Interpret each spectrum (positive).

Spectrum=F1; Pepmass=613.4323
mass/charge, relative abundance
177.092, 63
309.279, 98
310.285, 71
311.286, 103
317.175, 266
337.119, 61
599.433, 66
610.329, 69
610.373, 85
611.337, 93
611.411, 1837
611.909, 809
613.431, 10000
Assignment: Tentative composition C32H62NaO9+. This ion alone may not settle the call. Retention 8.5 min.

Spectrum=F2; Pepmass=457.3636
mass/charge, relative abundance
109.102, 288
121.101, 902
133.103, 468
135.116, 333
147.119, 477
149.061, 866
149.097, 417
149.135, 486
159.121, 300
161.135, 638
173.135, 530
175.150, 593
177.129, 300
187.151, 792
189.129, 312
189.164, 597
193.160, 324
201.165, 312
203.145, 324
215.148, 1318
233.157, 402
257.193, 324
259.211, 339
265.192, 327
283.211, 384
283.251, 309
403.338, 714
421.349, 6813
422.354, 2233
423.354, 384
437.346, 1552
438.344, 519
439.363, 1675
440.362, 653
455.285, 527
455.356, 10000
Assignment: Tentative composition C30H47O3+. The selected precursor is its M+2 isotope peak. Retention 8.1 min.

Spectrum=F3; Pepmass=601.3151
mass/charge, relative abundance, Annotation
159.020, 84, 
177.030, 219, C4H11NaO4P+
179.069, 961, C8H12NaO3+
180.074, 86, 
213.030, 94, 
215.046, 98, 
241.029, 74, 
259.036, 1192, 
260.041, 94, 
261.113, 83, 
315.099, 2947, 
316.102, 415, 
365.138, 289, 
369.112, 74, 
371.126, 82, 
397.107, 115, 
415.114, 132, C16H25NaO9P+
427.186, 140, C19H33NaO7P+
443.184, 291, C19H33NaO8P+
445.199, 108, 
471.179, 947, C20H33NaO9P+
472.180, 125, 
489.195, 113, 
499.248, 834, 
500.253, 223, 
501.259, 416, 
502.264, 88, 
527.242, 1166, C24H41NaO9P+
528.246, 385, 
529.246, 87, 
545.252, 1565, C24H43NaO10P+
546.256, 438, 
547.263, 91, 
598.402, 81, 
599.448, 180, 
601.316, 10000, C28H51NaO10P+ precursor
Assignment: Likely formula C28H51O10P ([M+Na]+, ion C28H51NaO10P+). A better scan would help confirm this. Retention 8.2 min.

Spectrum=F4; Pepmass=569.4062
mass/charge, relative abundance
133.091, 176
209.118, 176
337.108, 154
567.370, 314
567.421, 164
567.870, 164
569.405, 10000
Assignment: Tentative composition C30H58NaO8+. This ion alone may not settle the call. Retention 8.6 min.

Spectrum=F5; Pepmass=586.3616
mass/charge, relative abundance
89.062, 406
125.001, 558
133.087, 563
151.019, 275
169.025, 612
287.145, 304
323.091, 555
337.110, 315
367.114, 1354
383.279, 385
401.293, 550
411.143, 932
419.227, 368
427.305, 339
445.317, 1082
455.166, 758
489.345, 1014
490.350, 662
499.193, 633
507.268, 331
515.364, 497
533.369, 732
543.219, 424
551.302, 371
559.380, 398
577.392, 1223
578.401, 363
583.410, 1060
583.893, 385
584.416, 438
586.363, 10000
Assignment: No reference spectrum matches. No confident formula. Precursor loses C8H13NO5 to 383.279. Small ions: 89.062 C4H9O2+. Possible markers: 89.062 (polyethylene glycol unit). Retention 8.5 min.

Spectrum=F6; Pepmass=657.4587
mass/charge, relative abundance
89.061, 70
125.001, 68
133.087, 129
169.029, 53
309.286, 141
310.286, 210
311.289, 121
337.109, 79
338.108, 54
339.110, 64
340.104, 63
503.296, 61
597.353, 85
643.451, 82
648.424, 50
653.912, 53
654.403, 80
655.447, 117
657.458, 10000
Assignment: Tentative composition C34H66NaO10+. A better scan would help confirm this. Retention 8.5 min.

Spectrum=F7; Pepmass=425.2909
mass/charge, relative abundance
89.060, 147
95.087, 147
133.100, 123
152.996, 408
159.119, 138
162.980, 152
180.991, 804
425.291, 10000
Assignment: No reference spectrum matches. No confident formula. Small ions: 95.087 C7H11+, 89.060 C4H9O2+. Possible markers: 89.060 (polyethylene glycol unit). Retention 8.2 min.

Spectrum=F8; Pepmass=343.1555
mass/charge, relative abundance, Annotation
105.035, 10000, C7H5O+
106.039, 804, 
163.077, 7642, C10H11O2+
164.081, 1028, 
165.084, 279, 
Assignment: [M+H]+ of C20H22O5; best candidate, uncertain: Di(propylene glycol) dibenzoate, CC(COCC(C)OC(=O)c1ccccc1)OC(=O)c1ccccc1. Class: Benzene and substituted derivatives. Retention 8.2 min.
Structure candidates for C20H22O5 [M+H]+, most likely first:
- Di(propylene glycol) dibenzoate, CC(COCC(C)OC(=O)c1ccccc1)OC(=O)c1ccccc1 0.61
- 2-(2-benzoyloxypropoxy)propyl benzoate, CC(COC(=O)c1ccccc1)OCC(C)OC(=O)c1ccccc1 0.11
- 3-(3-benzoyloxypropoxy)propyl benzoate, O=C(OCCCOCCCOC(=O)c1ccccc1)c1ccccc1 0.10
- 2-(1-benzoyloxypropan-2-yloxy)propyl benzoate, CC(COC(=O)c1ccccc1)OC(C)COC(=O)c1ccccc1 0.09
- other 0.09

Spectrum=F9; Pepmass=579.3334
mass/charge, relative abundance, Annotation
145.006, 202, 
152.996, 750, C3H6O5P+
162.980, 656, C4H4O5P+
180.991, 4583, C4H6O6P+
191.012, 282, 
199.001, 923, C4H8O7P+
216.991, 776, C7H6O6P+
219.007, 831, 
235.002, 3455, 
236.005, 297, 
237.054, 919, 
244.986, 1979, C8H6O7P+
262.997, 10000, 
264.001, 876, 
275.070, 240, 
281.008, 399, 
291.064, 384, 
293.117, 321, 
319.060, 1364, 
337.070, 358, 
375.123, 452, 
393.134, 558, C16H26O9P+
449.198, 652, C20H34O9P+
Assignment: Likely formula C28H51O10P ([M+H]+, ion C28H52O10P+). A better scan would help confirm this. Retention 8.2 min.
Structure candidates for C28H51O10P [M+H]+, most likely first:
- CCCCOC(=O)CC(C(=O)OCCCC)P(=O)(OCCCC)C(CC(=O)OCCCC)C(=O)OCCCC (in silico) 0.13
- other 0.87

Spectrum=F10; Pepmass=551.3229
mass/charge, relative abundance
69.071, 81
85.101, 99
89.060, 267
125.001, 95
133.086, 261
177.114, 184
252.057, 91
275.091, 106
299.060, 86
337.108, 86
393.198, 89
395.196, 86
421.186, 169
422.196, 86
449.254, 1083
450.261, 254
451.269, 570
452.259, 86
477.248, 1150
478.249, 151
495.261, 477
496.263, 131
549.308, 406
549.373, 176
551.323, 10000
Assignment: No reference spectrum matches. No confident formula. Precursor loses C4H8 to 495.261. Small ions: 89.060 C4H9O2+, 85.101 C6H13+, 69.071 C5H9+. Possible markers: 89.060 (polyethylene glycol unit). Retention 8.4 min.

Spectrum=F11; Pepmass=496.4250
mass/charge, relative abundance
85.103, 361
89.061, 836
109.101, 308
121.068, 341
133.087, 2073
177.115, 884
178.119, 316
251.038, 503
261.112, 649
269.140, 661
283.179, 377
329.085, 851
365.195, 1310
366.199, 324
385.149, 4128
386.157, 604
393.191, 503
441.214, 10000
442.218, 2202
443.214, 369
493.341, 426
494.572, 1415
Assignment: Tentative composition C26H58NO7+. A better scan would help confirm this. Some main peaks are unassigned, so the spectrum may be mixed. Retention 8.1 min.

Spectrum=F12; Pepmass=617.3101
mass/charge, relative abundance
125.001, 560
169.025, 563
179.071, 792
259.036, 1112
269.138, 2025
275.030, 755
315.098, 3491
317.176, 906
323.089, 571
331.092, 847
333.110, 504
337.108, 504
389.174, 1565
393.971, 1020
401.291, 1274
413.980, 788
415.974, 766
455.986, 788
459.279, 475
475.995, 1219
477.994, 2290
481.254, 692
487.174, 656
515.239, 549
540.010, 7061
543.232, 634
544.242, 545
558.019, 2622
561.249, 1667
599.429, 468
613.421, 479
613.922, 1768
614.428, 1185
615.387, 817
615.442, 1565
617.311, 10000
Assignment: Tentative composition C28H51NaO11P+. Retention 8.4 min.

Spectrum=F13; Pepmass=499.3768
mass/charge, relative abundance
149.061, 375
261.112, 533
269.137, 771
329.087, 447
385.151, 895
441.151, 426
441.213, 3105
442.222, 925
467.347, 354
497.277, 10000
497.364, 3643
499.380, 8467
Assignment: Tentative composition C30H52NaO4+. A better scan would help confirm this. Retention 8.2 min.

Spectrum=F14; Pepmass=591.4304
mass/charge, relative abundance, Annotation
411.366, 10000, C29H47O+
412.369, 3267, 
413.371, 510, 
429.376, 403, C29H49O2+
589.432, 3806, 
591.438, 315, 
Assignment: Likely formula C35H58O7 ([M+H]+, ion C35H59O7+). A better scan would help confirm this. Retention 8.0 min.
Structure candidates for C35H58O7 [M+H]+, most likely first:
- CCC(CCC(C)C1CCC2C3C(=O)C=C4CC(OC5OC(CO)C(O)C(O)C5O)CCC4(C)C3CCC12C)C(C)C 0.43
- other 0.57

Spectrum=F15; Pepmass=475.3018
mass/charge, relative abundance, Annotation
95.084, 220, 
135.117, 251, 
145.107, 292, 
147.117, 643, C11H15+
161.134, 262, 
251.049, 9907, 
252.052, 1650, 
307.112, 10000, C16H20O4P+
308.117, 1846, 
309.115, 211, 
363.086, 228, 
363.175, 7900, C20H28O4P+
364.177, 2224, 
365.184, 356, 
419.235, 832, C24H36O4P+
420.239, 211, 
425.340, 289, 
443.359, 223, 
472.373, 1008, 
473.295, 289, 
473.338, 417, 
Assignment: Likely formula C28H43O4P ([M+H]+, ion C28H44O4P+). Class: Organic phosphoric acids and derivatives. Retention 8.1 min.
Structure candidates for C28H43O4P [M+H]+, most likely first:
- bis(2,4-ditert-butylphenyl) hydrogen phosphate, CC(C)(C)c1ccc(OP(=O)(O)Oc2ccc(C(C)(C)C)cc2C(C)(C)C)c(C(C)(C)C)c1 0.30
- bis(2,6-ditert-butylphenyl) hydrogen phosphate, CC(C)(C)c1cccc(C(C)(C)C)c1OP(=O)(O)Oc1c(C(C)(C)C)cccc1C(C)(C)C 0.07
- CC(C)(C)CC(C)(C)c1ccc(OP(=O)(O)Oc2ccc(C(C)(C)CC(C)(C)C)cc2)cc1 0.04
- bis(3,5-ditert-butylphenyl) hydrogen phosphate, CC(C)(C)c1cc(OP(=O)(O)Oc2cc(C(C)(C)C)cc(C(C)(C)C)c2)cc(C(C)(C)C)c1 0.03
- other 0.56

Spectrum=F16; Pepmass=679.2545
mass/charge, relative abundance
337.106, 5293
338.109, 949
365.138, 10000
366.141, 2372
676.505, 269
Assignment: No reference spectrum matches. Formula candidates: C40H39O10+, score 0.12. Retention 8.5 min.

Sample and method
Species: Homo sapiens
MS platform: maXis
Preparation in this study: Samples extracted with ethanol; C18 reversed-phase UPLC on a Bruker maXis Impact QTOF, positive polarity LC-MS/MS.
Clinical group: healthy late preterm infant
Material: oral cavity swab
Method: C18 RP-UPLC maXis Impact positive mode
MassIVE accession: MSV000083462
